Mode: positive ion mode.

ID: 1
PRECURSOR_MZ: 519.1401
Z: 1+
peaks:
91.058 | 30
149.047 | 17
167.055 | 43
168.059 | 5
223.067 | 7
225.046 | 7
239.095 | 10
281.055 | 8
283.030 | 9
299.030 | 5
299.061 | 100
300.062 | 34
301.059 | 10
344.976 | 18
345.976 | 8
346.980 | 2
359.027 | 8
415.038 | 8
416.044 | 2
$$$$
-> Reads as siloxane background ion. (p = 0.95). Elutes at 2.8 min.

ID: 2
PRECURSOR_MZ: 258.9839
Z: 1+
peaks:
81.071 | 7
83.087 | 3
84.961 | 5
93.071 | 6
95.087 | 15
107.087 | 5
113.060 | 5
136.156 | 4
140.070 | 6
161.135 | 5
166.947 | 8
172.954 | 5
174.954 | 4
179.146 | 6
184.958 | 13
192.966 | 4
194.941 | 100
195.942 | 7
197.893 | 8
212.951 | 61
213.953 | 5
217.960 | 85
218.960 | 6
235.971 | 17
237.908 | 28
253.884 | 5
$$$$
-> Reads as inorganic or metal-containing ion. (p = 0.80). Elutes at 2.8 min.

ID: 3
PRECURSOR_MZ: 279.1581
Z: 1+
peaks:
85.029 | 5 = C4H5O2+
95.087 | 9
123.082 | 5 = C8H11O+
149.023 | 83 = C8H5O3+
153.827 | 5
194.942 | 15
200.920 | 7
228.915 | 5
235.134 | 8 = C14H19O3+ loss of C2H4O
255.883 | 5
257.070 | 11
261.150 | 9 = C16H21O3+ loss of H2O
279.161 | 100 = precursor
$$$$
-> Likely formula C16H22O4 ([M+H]+, ion C16H23O4+). (p = 0.88). Elutes at 2.8 min.
Structure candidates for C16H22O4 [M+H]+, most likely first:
- Dibutyl phthalate, CCCCOC(=O)c1ccccc1C(=O)OCCCC: 0.19
- Octyl hydrogen phthalate, CCCCCCCCOC(=O)c1ccccc1C(=O)O: 0.03
- Diisobutyl phthalate, CC(C)COC(=O)c1ccccc1C(=O)OCC(C)C: 0.03
- none of these: 0.75

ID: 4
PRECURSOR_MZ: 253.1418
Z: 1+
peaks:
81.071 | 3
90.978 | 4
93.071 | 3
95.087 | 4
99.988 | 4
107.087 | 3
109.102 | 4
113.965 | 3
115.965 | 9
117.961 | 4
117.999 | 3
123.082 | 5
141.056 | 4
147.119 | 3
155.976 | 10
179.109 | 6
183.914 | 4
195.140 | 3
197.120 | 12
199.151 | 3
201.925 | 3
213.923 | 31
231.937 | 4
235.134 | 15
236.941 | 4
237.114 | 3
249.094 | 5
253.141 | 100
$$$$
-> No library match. Formula: undetermined. Small ions: 95.087 C7H11+. Elutes at 2.8 min.

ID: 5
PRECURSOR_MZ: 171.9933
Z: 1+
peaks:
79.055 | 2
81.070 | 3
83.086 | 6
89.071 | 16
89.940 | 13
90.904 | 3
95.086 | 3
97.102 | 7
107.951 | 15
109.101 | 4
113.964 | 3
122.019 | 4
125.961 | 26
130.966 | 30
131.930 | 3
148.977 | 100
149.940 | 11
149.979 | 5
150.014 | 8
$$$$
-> Reads as inorganic or metal-containing ion. (p = 0.80). Elutes at 2.8 min.

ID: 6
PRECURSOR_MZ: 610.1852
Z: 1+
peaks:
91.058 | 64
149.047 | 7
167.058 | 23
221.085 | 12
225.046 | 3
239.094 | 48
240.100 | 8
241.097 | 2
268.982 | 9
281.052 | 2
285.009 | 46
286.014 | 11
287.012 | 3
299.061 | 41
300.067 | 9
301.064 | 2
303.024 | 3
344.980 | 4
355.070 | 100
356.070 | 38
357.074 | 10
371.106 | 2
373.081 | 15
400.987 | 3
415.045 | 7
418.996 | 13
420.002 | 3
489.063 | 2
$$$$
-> Reads as siloxane background ion. (p = 0.95). Elutes at 2.8 min.

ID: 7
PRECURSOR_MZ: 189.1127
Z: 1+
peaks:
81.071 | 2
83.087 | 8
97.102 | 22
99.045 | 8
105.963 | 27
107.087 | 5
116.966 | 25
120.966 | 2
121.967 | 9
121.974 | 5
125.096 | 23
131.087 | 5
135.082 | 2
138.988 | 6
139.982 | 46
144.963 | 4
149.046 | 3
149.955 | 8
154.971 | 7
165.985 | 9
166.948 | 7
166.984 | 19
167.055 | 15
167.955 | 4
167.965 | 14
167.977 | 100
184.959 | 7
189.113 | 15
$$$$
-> Tentative composition C9H17O4+. Some main peaks are unassigned, so the spectrum may be mixed. Elutes at 2.8 min.

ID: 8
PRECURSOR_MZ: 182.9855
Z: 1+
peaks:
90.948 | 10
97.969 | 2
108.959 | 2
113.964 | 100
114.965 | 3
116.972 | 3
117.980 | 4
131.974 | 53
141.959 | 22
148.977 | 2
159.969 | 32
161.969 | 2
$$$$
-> Reads as inorganic or metal-containing ion. (p = 0.80). Elutes at 2.9 min.

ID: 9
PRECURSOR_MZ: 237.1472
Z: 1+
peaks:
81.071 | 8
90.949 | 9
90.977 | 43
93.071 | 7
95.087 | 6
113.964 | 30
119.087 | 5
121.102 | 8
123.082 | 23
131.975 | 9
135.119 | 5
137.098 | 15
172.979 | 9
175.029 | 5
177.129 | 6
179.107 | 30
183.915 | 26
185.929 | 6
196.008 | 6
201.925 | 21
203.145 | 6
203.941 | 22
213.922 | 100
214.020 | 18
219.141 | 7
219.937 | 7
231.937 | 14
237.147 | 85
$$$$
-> Tentative composition C12H22NaO3+. This spectrum alone may not be enough to confirm it. Some main peaks are unassigned, so the spectrum may be mixed. Elutes at 2.9 min.

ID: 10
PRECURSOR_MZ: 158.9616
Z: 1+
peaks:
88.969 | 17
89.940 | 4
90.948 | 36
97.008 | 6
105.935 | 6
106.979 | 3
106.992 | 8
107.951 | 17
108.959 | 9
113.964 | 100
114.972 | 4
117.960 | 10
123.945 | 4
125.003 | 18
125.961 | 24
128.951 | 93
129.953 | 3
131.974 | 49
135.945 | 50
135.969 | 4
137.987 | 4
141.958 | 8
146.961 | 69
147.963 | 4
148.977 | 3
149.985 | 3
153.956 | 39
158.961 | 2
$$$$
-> Reads as inorganic or metal-containing ion. (p = 0.80). Elutes at 2.9 min.

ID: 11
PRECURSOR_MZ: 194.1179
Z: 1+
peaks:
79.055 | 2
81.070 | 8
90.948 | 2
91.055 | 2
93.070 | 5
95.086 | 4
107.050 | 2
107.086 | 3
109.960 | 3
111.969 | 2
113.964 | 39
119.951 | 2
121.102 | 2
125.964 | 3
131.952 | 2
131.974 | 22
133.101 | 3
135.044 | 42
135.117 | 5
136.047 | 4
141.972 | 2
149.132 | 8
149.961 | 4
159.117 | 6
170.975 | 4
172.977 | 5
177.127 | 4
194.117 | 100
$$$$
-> Tentative composition C11H16NO2+. Elutes at 2.9 min.

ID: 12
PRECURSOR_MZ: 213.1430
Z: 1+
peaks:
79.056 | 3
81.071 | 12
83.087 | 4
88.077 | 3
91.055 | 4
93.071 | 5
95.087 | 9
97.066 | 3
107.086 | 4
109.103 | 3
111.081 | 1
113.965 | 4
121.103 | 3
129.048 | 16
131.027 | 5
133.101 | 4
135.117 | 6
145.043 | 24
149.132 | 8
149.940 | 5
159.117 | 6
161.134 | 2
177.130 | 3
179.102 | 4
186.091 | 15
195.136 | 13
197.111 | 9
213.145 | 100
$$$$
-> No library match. Formula: undetermined. Small ions: 149.132 C11H17+, 135.117 C10H15+, 107.086 C8H11+. Elutes at 2.9 min.

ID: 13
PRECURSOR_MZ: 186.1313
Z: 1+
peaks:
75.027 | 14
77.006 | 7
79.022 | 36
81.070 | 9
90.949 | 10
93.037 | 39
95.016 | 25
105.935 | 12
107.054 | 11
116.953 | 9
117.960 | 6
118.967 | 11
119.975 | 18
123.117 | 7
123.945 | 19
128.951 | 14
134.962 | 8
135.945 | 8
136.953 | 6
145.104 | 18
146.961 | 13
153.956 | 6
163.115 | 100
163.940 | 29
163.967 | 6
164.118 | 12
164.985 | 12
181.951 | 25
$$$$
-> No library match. Formula: undetermined. Small ions: 123.117 C9H15+, 81.070 C6H9+. Elutes at 2.9 min.

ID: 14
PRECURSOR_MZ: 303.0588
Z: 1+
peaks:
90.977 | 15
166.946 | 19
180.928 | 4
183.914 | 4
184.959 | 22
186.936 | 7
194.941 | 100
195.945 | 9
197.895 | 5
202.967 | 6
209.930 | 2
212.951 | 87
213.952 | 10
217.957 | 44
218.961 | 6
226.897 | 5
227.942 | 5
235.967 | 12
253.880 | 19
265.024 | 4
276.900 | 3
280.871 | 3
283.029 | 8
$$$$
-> Reads as inorganic or metal-containing ion. (p = 0.80). Elutes at 2.9 min.

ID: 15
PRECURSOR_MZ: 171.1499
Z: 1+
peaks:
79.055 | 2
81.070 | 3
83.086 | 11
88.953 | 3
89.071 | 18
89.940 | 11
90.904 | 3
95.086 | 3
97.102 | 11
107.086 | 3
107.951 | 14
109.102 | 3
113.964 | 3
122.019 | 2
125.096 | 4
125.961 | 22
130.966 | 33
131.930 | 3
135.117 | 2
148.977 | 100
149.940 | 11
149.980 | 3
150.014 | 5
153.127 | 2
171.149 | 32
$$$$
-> Ion formula C9H19N2O+; adduct and structure open. This scan alone may not settle the call. Some main peaks are unassigned, so the spectrum may be mixed. Elutes at 2.9 min.

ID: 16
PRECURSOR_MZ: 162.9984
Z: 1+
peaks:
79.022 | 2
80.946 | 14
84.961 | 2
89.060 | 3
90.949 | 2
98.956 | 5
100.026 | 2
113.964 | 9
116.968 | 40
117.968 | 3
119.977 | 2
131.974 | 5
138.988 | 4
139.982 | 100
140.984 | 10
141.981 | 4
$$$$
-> Reads as inorganic or metal-containing ion. (p = 0.80). Elutes at 2.9 min.

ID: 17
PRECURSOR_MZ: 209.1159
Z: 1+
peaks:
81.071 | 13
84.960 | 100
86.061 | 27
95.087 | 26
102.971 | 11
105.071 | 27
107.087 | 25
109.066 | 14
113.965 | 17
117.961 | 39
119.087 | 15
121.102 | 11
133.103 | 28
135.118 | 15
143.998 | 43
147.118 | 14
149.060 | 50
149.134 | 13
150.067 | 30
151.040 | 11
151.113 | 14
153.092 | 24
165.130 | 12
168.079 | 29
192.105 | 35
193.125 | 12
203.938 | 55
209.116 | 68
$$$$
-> Ion formula C12H17O3+; adduct and structure open. This scan alone may not settle the call. Elutes at 2.9 min.

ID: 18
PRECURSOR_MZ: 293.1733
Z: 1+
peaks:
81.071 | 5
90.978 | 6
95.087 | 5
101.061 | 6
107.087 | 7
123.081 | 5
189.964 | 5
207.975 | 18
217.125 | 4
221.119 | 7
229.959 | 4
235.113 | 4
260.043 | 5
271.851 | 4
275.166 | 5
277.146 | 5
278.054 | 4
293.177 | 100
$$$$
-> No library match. Formula: undetermined. Small ions: 123.081 C8H11O+, 81.071 C6H9+. Elutes at 2.9 min.

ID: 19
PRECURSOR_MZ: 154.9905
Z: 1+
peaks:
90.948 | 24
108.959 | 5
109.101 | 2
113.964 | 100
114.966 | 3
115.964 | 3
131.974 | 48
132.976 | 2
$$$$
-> Reads as inorganic or metal-containing ion. (p = 0.80). Elutes at 2.9 min.

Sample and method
Mass spectrometer: Q Exactive
Study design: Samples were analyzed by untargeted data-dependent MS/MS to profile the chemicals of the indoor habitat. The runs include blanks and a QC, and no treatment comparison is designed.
Run type: blank
Study: MS Human Habitat Group 4
